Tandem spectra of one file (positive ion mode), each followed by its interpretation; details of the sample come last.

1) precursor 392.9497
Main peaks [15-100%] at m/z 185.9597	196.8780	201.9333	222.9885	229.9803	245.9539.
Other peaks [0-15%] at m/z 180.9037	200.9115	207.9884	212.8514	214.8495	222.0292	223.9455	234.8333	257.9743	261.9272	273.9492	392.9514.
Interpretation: Reads as inorganic or metal-containing ion. (p = 0.65). RT 15 s.

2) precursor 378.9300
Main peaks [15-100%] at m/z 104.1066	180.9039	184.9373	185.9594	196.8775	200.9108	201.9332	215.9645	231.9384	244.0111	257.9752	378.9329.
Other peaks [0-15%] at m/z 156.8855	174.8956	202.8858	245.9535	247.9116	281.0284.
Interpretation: Reads as inorganic or metal-containing ion. (p = 0.65). RT 16 s.

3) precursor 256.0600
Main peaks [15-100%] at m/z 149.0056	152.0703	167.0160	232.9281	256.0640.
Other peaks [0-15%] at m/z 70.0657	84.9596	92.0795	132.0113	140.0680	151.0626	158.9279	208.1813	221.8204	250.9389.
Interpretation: Small ions: 70.0657 C4H8N+. RT 36 s.

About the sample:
Organism: Mus musculus
Instrument: Q Exactive
Preparation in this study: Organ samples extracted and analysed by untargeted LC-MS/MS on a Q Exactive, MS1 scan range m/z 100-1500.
Material: brain
Sex: female
Study: ABX 3D Mouse Plates 22-28
Keywords: 3DMouse
MassIVE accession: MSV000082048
